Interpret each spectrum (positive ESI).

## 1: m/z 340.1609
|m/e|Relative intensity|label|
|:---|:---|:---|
|85.028|14|C4H5O2+|
|87.044|12|C4H7O2+|
|88.076|11|C4H10NO+|
|96.044|9|C5H6NO+|
|97.029|8|C5H5O2+|
|110.060|10|C6H8NO+|
|114.055|12|C5H8NO2+|
|132.066|11|C5H10NO3+|
|146.081|100|C6H12NO3+|
|278.060|16||
|290.123|14|C12H20NO7+ loss of CH6O2|
|296.072|15||
|304.085|9||
|308.134|64|C12H22NO8+ loss of CH4O|
|322.051|28||
|322.090|9||
|322.152|48||
|323.122|9||
Assignment: Tentatively Camiglibose, COC1OC(CN2CC(O)C(O)C(O)C2CO)C(O)C(O)C1O or a related isomer (C13H25NO9, [M+H]+). Likely class: Organooxygen compounds. Elutes at 52 s.
Candidates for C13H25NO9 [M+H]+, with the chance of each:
  Camiglibose, COC1OC(CN2CC(O)C(O)C(O)C2CO)C(O)C(O)C1O: 39%
  COC1OC(CON2CC(O)C(O)C(CO)C2)C(O)C(O)C1O: 5%
  OCC1NC(CC2OC(CO)C(O)C(O)C2O)C(O)C(O)C1O: 4%
  none of these: 52%

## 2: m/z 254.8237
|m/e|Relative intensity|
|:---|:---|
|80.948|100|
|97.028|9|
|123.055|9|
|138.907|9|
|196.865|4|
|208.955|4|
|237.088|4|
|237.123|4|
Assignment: Reads as inorganic or metal-containing ion. Elutes at 39 s.

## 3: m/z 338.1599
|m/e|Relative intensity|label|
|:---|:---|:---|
|88.076|2|C4H10NO+|
|130.086|2|C6H12NO2+|
|139.076|1|C8H11O2+|
|152.070|1|C8H10NO2+|
|160.097|1|C7H14NO3+|
|178.108|2|C7H16NO4+|
|234.113|1|C13H16NO3+|
|249.123|1||
|278.109|1||
|278.139|1|C15H20NO4+ loss of C2H4O2|
|292.125|1||
|292.157|1||
|293.113|1||
|320.120|2||
|320.167|2||
|321.108|4||
|321.142|1||
|338.161|100|C17H24NO6+ (precursor)|
Assignment: Ion formula probably C17H24NO6+. Elutes at 66 s.

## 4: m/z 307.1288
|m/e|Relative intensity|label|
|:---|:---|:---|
|85.028|1|C4H5O2+|
|97.065|1|C6H9O+|
|169.050|1|C8H9O4+|
|176.106|1|C11H14NO+|
|203.118|1|C12H15N2O+|
|243.114|1|C14H15N2O2+ loss of CH2O2 + H2O|
|245.090|1||
|245.129|2|C14H17N2O2+ loss of CH2O3|
|261.124|1|C14H17N2O3+ loss of CH2O2|
|263.140|3|C14H19N2O3+ loss of CO2|
|271.105|1||
|275.102|1|C14H15N2O4+ loss of CH4O|
|278.150|3||
|289.082|2||
|289.118|9|C15H17N2O4+ loss of H2O|
|289.149|1||
|290.104|2|C15H16NO5+ loss of NH3|
|307.130|100|C15H19N2O5+ (precursor)|
Assignment: Ion formula probably C15H19N2O5+. Elutes at 58 s.

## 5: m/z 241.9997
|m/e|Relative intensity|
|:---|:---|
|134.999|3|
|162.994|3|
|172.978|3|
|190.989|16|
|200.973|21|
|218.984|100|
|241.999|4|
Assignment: Reads as inorganic or metal-containing ion. Elutes at 34 s.

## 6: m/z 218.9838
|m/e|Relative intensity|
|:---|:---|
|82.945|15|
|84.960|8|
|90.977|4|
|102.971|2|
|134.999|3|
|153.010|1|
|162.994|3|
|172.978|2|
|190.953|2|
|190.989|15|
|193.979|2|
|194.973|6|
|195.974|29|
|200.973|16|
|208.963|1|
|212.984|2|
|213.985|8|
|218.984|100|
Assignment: Reads as inorganic or metal-containing ion. Elutes at 35 s.

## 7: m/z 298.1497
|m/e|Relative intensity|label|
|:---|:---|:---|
|81.034|19|C5H5O+|
|87.044|14|C4H7O2+|
|97.029|18|C5H5O2+|
|103.039|18|C4H7O3+|
|111.044|21|C6H7O2+|
|125.024|79|C6H5O3+|
|125.060|24|C7H9O2+|
|139.039|100|C7H7O3+|
|143.034|73|C6H7O4+|
|155.070|15|C8H11O3+|
|157.049|16|C7H9O4+|
|171.065|40|C8H11O4+|
|185.044|16|C8H9O5+|
|201.076|22|C9H13O5+ loss of C2H11NO3|
|227.055|39||
|227.091|15|C11H15O5+ loss of H9NO3|
|231.050|18||
|245.066|56||
Assignment: Likely formula C11H20O8 ([M+NH4]+, ion C11H24NO8+). This scan alone may not settle the call. Elutes at 50 s.

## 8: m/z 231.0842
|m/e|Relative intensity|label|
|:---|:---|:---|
|83.049|2||
|84.045|1||
|88.076|1||
|99.045|1||
|102.054|1||
|110.060|4||
|111.044|5|C6H7O2+|
|125.024|1||
|126.055|2||
|128.070|2||
|135.044|1||
|139.039|2|C7H7O3+ loss of CH9NaO3|
|153.102|1||
|195.077|2||
|199.058|53|C7H12NaO5+ loss of CH4O|
|213.124|1||
|214.053|4||
|231.084|100|C8H16NaO6+ (precursor)|
Assignment: Likely formula C8H16O6 ([M+Na]+, ion C8H16NaO6+). Elutes at 54 s.

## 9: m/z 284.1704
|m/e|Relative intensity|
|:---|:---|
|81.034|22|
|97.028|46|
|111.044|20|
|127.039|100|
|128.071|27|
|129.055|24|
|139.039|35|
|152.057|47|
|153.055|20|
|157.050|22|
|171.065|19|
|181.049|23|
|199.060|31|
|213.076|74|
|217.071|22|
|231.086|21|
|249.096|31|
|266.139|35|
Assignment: By mass alone: 81.034 C5H5O+. Formula: undetermined. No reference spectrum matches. Elutes at 57 s.

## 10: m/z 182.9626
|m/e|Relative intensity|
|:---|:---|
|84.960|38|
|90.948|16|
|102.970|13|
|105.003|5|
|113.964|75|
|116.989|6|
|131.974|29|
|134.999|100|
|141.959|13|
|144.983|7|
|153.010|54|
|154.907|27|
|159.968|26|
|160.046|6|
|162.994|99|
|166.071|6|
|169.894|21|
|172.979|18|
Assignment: Reads as inorganic or metal-containing ion. This scan alone may not settle the call. Elutes at 35 s.

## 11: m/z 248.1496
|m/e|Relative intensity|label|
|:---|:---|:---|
|96.044|2||
|98.060|5|C5H8NO+|
|100.076|2||
|113.060|5|C6H9O2+|
|118.086|64|C5H12NO2+|
|126.055|6|C6H8NO2+|
|144.066|6|C6H10NO3+|
|170.081|6|C8H12NO3+ loss of C3H10O2|
|174.077|5|C7H12NO4+ loss of C4H10O|
|176.093|2||
|187.982|11||
|202.072|5||
|202.087|9||
|212.092|6||
|220.083|17||
|230.102|4||
|230.140|2||
|248.149|100|C11H22NO5+ (precursor)|
Assignment: Likely formula C11H21NO5 ([M+H]+, ion C11H22NO5+). Likely class: Carboxylic acids and derivatives. This scan alone may not settle the call. Elutes at 53 s.

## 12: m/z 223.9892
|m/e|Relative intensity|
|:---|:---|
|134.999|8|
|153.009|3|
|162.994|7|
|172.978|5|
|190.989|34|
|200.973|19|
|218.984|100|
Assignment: Reads as metal adduct ion. Elutes at 34 s.

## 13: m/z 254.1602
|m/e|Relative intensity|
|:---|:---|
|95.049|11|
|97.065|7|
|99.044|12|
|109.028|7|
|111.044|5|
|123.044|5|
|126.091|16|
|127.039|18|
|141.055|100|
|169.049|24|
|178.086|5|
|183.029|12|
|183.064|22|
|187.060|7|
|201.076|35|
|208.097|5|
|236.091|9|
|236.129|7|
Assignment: Formula: undetermined. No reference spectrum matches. Elutes at 52 s.

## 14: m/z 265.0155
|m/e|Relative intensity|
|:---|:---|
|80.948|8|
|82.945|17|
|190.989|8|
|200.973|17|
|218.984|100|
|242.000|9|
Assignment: Reads as inorganic or metal-containing ion. Elutes at 35 s.

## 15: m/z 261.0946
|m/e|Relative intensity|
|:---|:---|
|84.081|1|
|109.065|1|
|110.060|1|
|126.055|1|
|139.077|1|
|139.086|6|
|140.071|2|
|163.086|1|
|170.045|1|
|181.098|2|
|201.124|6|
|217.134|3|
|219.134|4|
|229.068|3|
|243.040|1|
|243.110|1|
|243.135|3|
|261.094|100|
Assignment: Precursor loses CH4O to 229.068. By mass alone: 140.071 C7H10NO2+, 126.055 C6H8NO2+, 110.060 C6H8NO+, 109.065 C7H9O+, 84.081 C5H10N+. Formula: undetermined. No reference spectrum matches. Elutes at 56 s.

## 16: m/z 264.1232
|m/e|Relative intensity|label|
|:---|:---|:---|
|102.091|1|C5H12NO+|
|125.060|1|C7H9O2+|
|128.070|1|C6H10NO2+|
|153.055|1|C8H9O3+|
|174.092|1|C11H12NO+ loss of C3H6O3|
|181.086|1|C10H13O3+ loss of C4H5NO|
|190.087|1|C11H12NO2+ loss of C3H6O2|
|202.123|1|C13H16NO+ loss of CH2O3|
|204.101|1|C12H14NO2+ loss of C2H4O2|
|211.097|1|C11H15O4+ loss of C3H3N|
|218.081|1|C12H12NO3+ loss of C2H6O|
|218.118|2|C13H16NO2+ loss of CH2O2|
|228.122|2||
|246.073|1||
|246.110|4||
|246.152|1||
|247.110|2||
|264.123|100|C14H18NO4+ (precursor)|
Assignment: Ion formula probably C14H18NO4+. Elutes at 57 s.

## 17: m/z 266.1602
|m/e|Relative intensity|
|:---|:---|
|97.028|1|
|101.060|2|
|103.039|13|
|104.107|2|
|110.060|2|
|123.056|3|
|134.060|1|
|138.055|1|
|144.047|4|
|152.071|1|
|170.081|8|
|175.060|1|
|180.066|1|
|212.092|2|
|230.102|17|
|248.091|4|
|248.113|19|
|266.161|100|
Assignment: Ion formula probably C11H24NO6+. Elutes at 52 s.

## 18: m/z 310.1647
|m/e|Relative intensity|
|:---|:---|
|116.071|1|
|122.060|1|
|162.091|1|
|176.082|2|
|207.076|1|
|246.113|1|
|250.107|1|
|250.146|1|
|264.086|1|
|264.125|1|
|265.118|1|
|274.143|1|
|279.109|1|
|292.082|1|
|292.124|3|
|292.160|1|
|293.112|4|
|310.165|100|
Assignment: Ion formula probably C16H24NO5+. Another ion of the same compound would help confirm this. Elutes at 64 s.

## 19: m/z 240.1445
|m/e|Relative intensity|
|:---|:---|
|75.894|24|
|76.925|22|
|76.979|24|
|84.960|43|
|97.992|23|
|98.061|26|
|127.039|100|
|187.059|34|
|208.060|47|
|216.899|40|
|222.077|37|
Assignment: Ion formula probably C9H22NO6+. Another ion of the same compound would help confirm this. Elutes at 46 s.

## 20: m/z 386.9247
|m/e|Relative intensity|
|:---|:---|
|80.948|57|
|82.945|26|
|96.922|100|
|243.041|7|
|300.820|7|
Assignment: Reads as inorganic or metal-containing ion. Elutes at 36 s.

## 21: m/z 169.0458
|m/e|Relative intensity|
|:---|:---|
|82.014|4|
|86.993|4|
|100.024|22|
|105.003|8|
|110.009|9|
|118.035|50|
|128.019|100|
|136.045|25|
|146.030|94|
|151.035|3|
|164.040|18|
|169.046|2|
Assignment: Probably not a sample metabolite as such: magnesium adduct ion, MgC5H9N2O3+. Elutes at 33 s.

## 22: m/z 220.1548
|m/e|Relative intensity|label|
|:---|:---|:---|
|83.049|7|C5H7O+|
|84.960|5||
|85.065|9|C5H9O+|
|88.076|6|C4H10NO+|
|97.065|6|C6H9O+|
|99.044|6|C5H7O2+|
|102.091|10|C5H12NO+|
|111.044|4|C6H7O2+|
|113.060|40|C6H9O2+|
|128.070|6||
|132.102|6|C6H14NO2+ loss of C4H8O2|
|140.107|6|C8H14NO+ loss of C2H8O3|
|142.086|9|C7H12NO2+ loss of C3H10O2|
|146.118|19|C7H16NO2+ loss of C3H6O2|
|170.081|6||
|202.106|8||
|202.144|6|C10H20NO3+ loss of H2O|
|220.154|100|C10H22NO4+ (precursor)|
Assignment: Likely formula C10H21NO4 ([M+H]+, ion C10H22NO4+). Elutes at 41 s.

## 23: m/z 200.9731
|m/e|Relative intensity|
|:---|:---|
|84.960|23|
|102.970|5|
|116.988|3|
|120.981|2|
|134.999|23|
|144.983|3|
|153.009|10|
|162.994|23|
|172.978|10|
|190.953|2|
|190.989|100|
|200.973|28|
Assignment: Probably not a sample metabolite as such: calcium adduct ion, CaC8H3NO3+. Elutes at 34 s.

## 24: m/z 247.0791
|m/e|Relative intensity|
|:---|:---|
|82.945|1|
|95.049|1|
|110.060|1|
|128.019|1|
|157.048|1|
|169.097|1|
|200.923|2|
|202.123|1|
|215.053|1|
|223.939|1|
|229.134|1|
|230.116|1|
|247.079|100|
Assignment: Ion formula probably C8H16NaO7+. This scan alone may not settle the call. Elutes at 40 s.

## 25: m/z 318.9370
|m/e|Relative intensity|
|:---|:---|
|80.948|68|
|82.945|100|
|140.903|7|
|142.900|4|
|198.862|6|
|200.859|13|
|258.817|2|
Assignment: Reads as inorganic or metal-containing ion. Elutes at 36 s.

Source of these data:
Source given for the study: environmental samples
Acquired on: Q Exactive
Preparation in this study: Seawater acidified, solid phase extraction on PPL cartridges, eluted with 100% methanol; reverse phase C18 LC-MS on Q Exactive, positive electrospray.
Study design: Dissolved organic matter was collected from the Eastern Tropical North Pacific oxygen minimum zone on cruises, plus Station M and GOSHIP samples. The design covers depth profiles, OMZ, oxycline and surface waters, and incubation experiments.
Extract: solid phase extraction (PPL), methanol
Material: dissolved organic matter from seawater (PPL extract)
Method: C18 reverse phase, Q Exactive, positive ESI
Title: Lab ETNP 2017 and 2018
